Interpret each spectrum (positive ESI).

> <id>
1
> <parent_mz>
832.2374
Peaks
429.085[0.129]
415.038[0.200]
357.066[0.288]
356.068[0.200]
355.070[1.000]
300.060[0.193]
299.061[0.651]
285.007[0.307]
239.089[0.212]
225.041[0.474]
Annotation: Reads as siloxane background ion. This scan alone may not settle the call. Confidence 0.91. Eluted at 11.5 min.

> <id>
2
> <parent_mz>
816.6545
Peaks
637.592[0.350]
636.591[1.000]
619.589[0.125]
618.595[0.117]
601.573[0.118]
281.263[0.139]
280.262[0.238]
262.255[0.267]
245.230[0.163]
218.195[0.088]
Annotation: Probably HexCer 40:1;O4, C46H89NO10, as [M+H]+. Confidence 0.74. Eluted at 10.8 min.
Assigned peaks: 636.591 = C40H78NO4+; 618.595 = C44H76N+

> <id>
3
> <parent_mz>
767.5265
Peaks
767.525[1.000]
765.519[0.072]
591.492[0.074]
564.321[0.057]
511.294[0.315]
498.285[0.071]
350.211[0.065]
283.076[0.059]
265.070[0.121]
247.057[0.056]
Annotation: Ion formula probably C41H76NaO11+. Another ion of the same compound would help confirm this. Eluted at 10.8 min.

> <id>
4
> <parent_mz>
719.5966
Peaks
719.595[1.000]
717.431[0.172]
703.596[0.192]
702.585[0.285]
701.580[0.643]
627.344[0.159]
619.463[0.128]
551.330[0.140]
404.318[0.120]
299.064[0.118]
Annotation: Ion formula probably C46H80NaO4+. This scan alone may not settle the call. Eluted at 11.8 min.

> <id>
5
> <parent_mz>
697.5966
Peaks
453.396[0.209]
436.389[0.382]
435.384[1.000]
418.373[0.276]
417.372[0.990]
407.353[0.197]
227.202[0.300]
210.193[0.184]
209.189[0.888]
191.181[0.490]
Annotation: Likely formula C42H80O7 ([M+H]+, ion C42H81O7+). Eluted at 10.6 min.

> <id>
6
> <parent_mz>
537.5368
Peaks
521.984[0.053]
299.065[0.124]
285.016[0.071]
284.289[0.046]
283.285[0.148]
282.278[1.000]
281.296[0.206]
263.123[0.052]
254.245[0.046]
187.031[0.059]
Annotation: [M+H]+ of C34H68N2O2; a weak lead is N-[2-(hexadecanoylamino)ethyl]hexadecanamide, CCCCCCCCCCCCCCCC(=O)NCCNC(=O)CCCCCCCCCCCCCCC or something close to it. This scan alone may not settle the call. Confidence 0.53. Eluted at 11.4 min.
Structure candidates for C34H68N2O2 [M+H]+, most likely first: N-[2-(hexadecanoylamino)ethyl]hexadecanamide, CCCCCCCCCCCCCCCC(=O)NCCNC(=O)CCCCCCCCCCCCCCC 0.53; something else 0.47
Assigned peaks: 282.278 = C18H36NO+; 281.296 = C18H37N2+

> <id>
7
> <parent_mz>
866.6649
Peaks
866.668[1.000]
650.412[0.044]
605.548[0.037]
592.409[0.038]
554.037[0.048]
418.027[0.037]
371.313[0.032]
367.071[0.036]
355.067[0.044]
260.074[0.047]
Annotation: Ion formula probably C48H93NNaO10+. Another ion of the same compound would help confirm this. Eluted at 11.7 min.

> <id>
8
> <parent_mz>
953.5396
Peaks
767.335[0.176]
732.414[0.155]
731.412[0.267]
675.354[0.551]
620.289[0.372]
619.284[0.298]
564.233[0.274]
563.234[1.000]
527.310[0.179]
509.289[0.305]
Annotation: Ion formula probably C56H74N4NaO8+. Another ion of the same compound would help confirm this. Confidence 0.51. Eluted at 10.8 min.
Assigned peaks: 732.414 = C47H55N3NaO3+; 731.412 = C43H56N4NaO5+; 620.289 = C39H39N3NaO3+; 619.284 = C41H40NaO4+; 563.234 = C29H36N2NaO8+

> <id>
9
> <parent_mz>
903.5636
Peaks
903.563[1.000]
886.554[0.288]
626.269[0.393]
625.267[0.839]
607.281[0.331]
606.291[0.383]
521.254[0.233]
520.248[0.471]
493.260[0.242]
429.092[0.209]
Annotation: Ion formula probably C55H75N4O7+. Confidence 0.57. Eluted at 11.8 min.
Assigned peaks: 903.563 = C55H75N4O7+ precursor; 625.267 = C35H37N4O7+; 607.281 = C37H39N2O6+; 520.248 = C34H34NO4+

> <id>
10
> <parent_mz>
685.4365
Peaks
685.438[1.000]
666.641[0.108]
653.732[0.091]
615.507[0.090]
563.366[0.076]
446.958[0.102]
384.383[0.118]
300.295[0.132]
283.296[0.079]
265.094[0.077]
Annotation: Ion formula probably C42H63NaO4P+. Another ion of the same compound would help confirm this. Eluted at 11.6 min.

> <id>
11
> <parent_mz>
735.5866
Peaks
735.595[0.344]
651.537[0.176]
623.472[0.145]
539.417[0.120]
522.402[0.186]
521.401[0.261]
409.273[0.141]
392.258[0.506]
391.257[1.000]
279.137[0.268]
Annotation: Ion formula probably C43H79N2O7+. Confidence 0.59. Eluted at 10.8 min.
Assigned peaks: 735.595 = C43H79N2O7+ precursor; 623.472 = C36H65NO7+•; 539.417 = C31H57NO6+•; 522.402 = C30H54N2O5+•; 392.258 = C26H34NO2+; 391.257 = C22H35N2O4+; 279.137 = C19H19O2+

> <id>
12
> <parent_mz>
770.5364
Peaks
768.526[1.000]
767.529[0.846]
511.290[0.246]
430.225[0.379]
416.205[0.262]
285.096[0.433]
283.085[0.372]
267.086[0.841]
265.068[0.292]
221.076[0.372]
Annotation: Ion formula probably C42H77NO9P+. Another ion of the same compound would help confirm this. Eluted at 10.9 min.

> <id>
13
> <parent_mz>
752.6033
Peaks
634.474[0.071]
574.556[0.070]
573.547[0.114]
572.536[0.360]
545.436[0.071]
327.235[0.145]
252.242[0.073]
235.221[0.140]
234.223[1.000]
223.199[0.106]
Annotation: The ion is C44H82NO8+. Eluted at 10.7 min.

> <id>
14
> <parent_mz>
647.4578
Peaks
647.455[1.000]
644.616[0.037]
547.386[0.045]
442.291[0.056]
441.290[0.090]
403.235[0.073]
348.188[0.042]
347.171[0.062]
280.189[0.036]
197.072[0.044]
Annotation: Ion formula probably C42H64O3P+. This scan alone may not settle the call. Eluted at 10.9 min.

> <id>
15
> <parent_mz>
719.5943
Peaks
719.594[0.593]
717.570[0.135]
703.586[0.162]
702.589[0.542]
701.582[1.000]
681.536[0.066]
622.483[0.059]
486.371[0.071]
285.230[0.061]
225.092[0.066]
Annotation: Likely formula C46H80O4 ([M+Na]+, ion C46H80NaO4+). This scan alone may not settle the call. Confidence 0.74. Eluted at 11.8 min.
Assigned peaks: 719.594 = C46H80NaO4+ precursor; 702.589 = C46H79NaO3+•; 701.582 = C46H78NaO3+ (loss of H2O)

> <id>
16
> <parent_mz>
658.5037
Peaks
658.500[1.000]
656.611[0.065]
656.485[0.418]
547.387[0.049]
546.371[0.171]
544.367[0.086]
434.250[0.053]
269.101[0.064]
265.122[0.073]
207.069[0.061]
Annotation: Ion formula probably C38H69NNaO6+. Another ion of the same compound would help confirm this. Eluted at 10.6 min.

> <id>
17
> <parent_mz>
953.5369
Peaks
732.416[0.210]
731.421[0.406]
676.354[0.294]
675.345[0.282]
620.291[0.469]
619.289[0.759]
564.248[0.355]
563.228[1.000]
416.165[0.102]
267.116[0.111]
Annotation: Ion formula probably C56H74N4NaO8+. Another ion of the same compound would help confirm this. Confidence 0.65. Eluted at 10.8 min.
Assigned peaks: 676.354 = C36H51N3NaO8+; 416.165 = C29H22NO2+; 267.116 = C21H15+

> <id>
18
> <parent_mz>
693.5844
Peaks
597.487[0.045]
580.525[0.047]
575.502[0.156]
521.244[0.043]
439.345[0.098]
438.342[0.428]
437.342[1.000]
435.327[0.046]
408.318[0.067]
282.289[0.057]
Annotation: Ion formula probably C46H77O4+. This scan alone may not settle the call. Confidence 0.83. Eluted at 11.3 min.
Assigned peaks: 597.487 = C39H65O4+ (loss of C7H12); 575.502 = C37H67O4+; 437.342 = C30H45O2+; 435.327 = C30H43O2+

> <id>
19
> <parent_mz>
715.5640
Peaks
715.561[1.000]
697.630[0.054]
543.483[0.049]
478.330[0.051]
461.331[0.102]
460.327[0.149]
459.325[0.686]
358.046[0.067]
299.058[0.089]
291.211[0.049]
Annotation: Ion formula probably C46H76NaO4+. This scan alone may not settle the call. Confidence 0.79. Eluted at 11.4 min.
Assigned peaks: 715.561 = C46H76NaO4+ precursor; 459.325 = C30H44NaO2+; 291.211 = C22H27+

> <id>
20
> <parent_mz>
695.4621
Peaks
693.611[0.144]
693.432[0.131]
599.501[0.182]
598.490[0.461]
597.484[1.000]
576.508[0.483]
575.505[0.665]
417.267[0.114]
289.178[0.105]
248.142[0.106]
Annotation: Likely formula C37H69O8P ([M+Na]+, ion C37H69NaO8P+). Class: Glycerophospholipids. Confidence 0.74. Eluted at 12.1 min.
Assigned peaks: 599.501 = C37H68NaO4+ (loss of HO4P); 597.484 = C37H66NaO4+ (loss of H3PO4)

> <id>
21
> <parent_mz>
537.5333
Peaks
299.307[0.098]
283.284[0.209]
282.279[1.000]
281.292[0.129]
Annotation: [M+H]+ of C34H68N2O2; a weak lead is N-[2-(hexadecanoylamino)ethyl]hexadecanamide, CCCCCCCCCCCCCCCC(=O)NCCNC(=O)CCCCCCCCCCCCCCC or something close to it. This scan alone may not settle the call. Confidence 0.59. Eluted at 11.4 min.
Structure candidates for C34H68N2O2 [M+H]+, most likely first: N-[2-(hexadecanoylamino)ethyl]hexadecanamide, CCCCCCCCCCCCCCCC(=O)NCCNC(=O)CCCCCCCCCCCCCCC 0.59; something else 0.41
Assigned peaks: 282.279 = C18H36NO+

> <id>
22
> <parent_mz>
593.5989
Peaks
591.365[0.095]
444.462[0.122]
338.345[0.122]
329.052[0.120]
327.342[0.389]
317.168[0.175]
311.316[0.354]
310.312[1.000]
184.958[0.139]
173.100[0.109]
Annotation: Ion formula probably C38H77N2O2+. Eluted at 11.6 min.

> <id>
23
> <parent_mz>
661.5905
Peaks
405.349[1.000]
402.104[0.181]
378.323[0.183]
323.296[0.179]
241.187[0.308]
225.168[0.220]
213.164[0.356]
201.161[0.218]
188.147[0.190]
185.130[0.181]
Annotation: Ion formula probably C46H77O2+. Some main peaks are unassigned, so the spectrum may be mixed. Eluted at 11.1 min.

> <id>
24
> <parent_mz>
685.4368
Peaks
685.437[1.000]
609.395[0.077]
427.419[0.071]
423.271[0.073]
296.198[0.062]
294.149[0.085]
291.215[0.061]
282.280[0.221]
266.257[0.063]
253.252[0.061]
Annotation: Ion formula probably C42H63NaO4P+. Another ion of the same compound would help confirm this. Eluted at 11.6 min.

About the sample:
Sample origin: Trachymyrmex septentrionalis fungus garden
Mass spectrometer: maXis
Extract: dichloromethane/methanol
Method: C18 reversed phase, ESI, maXis Q-TOF
Material: fungus garden
Dataset: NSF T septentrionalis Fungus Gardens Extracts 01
